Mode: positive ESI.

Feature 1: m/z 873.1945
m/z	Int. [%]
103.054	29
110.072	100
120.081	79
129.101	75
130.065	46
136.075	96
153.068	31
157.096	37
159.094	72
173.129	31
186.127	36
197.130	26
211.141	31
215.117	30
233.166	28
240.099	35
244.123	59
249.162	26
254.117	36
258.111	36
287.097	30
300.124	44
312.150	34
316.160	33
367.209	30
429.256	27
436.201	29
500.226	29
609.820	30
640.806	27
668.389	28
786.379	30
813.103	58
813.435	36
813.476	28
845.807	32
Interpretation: Small ions: 130.065 C9H8N+, 120.081 C8H10N+, 103.054 C8H7+. Commonly read as 130.065 (indole methylene), 120.081 (phenylalanine immonium), though other structures fit. No formula scored well. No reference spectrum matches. Eluted at 6.8 min.

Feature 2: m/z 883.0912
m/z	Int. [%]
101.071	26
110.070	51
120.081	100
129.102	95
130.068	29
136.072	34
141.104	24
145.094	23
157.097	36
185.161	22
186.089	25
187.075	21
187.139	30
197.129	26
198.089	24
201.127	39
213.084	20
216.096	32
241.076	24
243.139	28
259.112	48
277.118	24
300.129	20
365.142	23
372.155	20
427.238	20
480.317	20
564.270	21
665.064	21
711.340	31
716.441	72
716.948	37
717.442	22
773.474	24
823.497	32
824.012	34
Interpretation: Small ions: 120.081 C8H10N+, 101.071 C4H9N2O+. Commonly read as 120.081 (phenylalanine immonium), though other structures fit. No formula scored well. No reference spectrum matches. Eluted at 7.1 min.

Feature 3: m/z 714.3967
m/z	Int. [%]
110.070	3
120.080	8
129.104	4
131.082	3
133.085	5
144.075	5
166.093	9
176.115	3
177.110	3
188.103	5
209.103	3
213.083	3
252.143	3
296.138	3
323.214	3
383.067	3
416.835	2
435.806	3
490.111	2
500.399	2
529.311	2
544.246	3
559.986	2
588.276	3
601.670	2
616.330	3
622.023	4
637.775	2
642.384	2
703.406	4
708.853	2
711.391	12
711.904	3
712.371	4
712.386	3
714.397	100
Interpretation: Small ions: 144.075 C5H10N3O2+, 120.080 C8H10N+. Commonly read as 120.080 (phenylalanine immonium), though other structures fit. No formula scored well. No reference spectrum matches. Eluted at 5.2 min.

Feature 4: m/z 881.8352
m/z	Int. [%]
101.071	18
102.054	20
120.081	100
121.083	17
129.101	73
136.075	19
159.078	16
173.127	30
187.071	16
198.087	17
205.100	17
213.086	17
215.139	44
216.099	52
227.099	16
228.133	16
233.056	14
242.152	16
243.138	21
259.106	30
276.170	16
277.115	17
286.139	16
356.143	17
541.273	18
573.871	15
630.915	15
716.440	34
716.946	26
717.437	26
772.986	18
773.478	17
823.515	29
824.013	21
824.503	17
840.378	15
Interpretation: Small ions: 120.081 C8H10N+, 102.054 C4H8NO2+, 101.071 C4H9N2O+. Commonly read as 120.081 (phenylalanine immonium), though other structures fit. No formula scored well. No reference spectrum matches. Eluted at 6.9 min.

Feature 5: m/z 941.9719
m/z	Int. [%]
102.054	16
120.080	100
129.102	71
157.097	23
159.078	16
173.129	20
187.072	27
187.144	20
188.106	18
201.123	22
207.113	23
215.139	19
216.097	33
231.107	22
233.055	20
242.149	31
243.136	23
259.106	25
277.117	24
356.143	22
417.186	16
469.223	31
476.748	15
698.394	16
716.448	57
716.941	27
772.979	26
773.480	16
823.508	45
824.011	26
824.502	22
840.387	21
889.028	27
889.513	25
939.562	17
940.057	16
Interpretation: Small ions: 120.080 C8H10N+, 102.054 C4H8NO2+. Commonly read as 120.080 (phenylalanine immonium), though other structures fit. No formula scored well. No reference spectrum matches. Eluted at 6.9 min.

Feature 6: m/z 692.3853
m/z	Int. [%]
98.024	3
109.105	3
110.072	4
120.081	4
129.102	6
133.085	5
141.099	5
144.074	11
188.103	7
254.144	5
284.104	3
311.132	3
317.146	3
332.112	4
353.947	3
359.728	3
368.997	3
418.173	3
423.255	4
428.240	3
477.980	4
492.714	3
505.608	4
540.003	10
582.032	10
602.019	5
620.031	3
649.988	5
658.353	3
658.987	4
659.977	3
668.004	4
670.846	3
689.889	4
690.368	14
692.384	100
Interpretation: Small ions: 120.081 C8H10N+, 98.024 C4H4NO2+. Commonly read as 120.081 (phenylalanine immonium), though other structures fit. No formula scored well. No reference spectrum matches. Eluted at 5.2 min.

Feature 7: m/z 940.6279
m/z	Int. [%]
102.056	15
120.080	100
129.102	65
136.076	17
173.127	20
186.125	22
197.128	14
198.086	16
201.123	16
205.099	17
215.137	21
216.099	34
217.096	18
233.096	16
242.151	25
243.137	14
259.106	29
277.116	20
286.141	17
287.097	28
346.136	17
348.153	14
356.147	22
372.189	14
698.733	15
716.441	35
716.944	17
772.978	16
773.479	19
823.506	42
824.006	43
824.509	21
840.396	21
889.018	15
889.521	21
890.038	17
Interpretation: Small ions: 136.076 C8H10NO+, 102.056 C4H8NO2+. Commonly read as 136.076 (tyrosine immonium), though other structures fit. No formula scored well. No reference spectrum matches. Eluted at 6.9 min.

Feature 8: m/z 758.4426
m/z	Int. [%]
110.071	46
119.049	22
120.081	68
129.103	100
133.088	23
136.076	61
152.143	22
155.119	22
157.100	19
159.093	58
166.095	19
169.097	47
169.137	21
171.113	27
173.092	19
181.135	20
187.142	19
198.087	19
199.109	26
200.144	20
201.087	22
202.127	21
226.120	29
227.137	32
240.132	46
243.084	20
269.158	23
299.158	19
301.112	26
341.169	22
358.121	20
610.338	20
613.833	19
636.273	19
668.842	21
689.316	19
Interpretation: Small ions: 155.119 C8H15N2O+, 152.143 C10H18N+, 129.103 C6H13N2O+, 120.081 C8H10N+. Commonly read as 120.081 (phenylalanine immonium), though other structures fit. No formula scored well. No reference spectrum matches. Eluted at 6.8 min.

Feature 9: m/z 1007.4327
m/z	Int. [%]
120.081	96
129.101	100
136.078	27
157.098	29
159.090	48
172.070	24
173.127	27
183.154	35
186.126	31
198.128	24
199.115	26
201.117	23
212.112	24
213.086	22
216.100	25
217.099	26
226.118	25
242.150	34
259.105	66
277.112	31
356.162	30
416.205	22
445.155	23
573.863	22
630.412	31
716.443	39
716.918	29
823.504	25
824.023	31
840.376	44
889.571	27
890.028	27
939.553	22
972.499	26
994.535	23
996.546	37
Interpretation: Small ions: 172.070 C6H10N3O3+, 120.081 C8H10N+. Commonly read as 120.081 (phenylalanine immonium), though other structures fit. No formula scored well. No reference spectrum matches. Eluted at 7.1 min.

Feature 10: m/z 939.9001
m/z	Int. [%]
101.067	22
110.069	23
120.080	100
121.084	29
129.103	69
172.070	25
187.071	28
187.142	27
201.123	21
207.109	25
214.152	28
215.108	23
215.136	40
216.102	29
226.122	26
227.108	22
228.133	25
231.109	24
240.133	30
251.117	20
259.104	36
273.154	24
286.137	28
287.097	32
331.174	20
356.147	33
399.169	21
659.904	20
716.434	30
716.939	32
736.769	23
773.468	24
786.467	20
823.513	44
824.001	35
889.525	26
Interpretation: Small ions: 129.103 C6H13N2O+, 120.080 C8H10N+. Commonly read as 120.080 (phenylalanine immonium), though other structures fit. No formula scored well. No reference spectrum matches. Eluted at 7.0 min.

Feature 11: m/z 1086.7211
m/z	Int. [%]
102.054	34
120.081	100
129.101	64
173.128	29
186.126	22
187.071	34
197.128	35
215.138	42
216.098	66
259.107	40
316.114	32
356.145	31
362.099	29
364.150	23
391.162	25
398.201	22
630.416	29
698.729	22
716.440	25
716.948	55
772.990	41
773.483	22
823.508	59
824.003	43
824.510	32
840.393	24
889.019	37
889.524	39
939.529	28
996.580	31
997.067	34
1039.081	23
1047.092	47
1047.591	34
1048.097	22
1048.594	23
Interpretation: Small ions: 120.081 C8H10N+, 102.054 C4H8NO2+. Commonly read as 120.081 (phenylalanine immonium), though other structures fit. No formula scored well. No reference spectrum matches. Eluted at 6.8 min.

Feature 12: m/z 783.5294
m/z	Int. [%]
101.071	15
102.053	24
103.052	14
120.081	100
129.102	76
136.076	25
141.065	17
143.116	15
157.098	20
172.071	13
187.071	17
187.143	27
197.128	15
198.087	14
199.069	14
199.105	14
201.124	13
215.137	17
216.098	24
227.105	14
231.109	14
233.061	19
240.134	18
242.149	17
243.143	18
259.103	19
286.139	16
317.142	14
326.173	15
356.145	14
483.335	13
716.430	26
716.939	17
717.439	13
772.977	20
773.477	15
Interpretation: Small ions: 136.076 C8H10NO+, 120.081 C8H10N+, 101.071 C4H9N2O+. Commonly read as 136.076 (tyrosine immonium), 120.081 (phenylalanine immonium), though other structures fit. No formula scored well. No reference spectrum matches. Eluted at 6.8 min.

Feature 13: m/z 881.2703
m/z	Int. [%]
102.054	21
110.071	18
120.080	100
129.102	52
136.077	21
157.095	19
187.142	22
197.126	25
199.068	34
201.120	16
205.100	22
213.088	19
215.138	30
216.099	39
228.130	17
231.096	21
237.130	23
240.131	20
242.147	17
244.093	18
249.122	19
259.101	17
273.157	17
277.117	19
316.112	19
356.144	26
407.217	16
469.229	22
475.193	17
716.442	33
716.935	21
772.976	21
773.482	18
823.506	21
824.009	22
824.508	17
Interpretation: Small ions: 120.080 C8H10N+, 102.054 C4H8NO2+. Commonly read as 120.080 (phenylalanine immonium), though other structures fit. No formula scored well. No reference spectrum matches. Eluted at 7.0 min.

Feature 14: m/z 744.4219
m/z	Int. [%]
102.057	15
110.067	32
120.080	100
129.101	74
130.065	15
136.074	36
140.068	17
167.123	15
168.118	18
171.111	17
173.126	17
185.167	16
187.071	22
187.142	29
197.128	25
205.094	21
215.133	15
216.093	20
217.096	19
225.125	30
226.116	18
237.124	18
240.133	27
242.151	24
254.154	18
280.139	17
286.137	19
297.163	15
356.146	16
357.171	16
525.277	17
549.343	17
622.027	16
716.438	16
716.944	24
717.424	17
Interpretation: Small ions: 130.065 C9H8N+, 120.080 C8H10N+. Commonly read as 130.065 (indole methylene), 120.080 (phenylalanine immonium), though other structures fit. No formula scored well. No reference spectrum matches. Eluted at 7.0 min.

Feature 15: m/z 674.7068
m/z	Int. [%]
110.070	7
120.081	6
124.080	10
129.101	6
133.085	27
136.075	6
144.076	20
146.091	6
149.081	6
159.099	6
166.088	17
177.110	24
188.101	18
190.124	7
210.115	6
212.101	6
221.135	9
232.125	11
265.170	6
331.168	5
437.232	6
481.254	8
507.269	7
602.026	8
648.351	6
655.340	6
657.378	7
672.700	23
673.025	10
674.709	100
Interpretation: Small ions: 146.091 C5H12N3O2+, 120.081 C8H10N+. Commonly read as 120.081 (phenylalanine immonium), though other structures fit. No formula scored well. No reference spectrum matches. Eluted at 5.6 min.

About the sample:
Organism: Homo sapiens
MS platform: maXis
Preparation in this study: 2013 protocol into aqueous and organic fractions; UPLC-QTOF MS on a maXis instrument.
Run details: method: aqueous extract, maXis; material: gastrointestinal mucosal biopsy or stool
Study: Human dataset
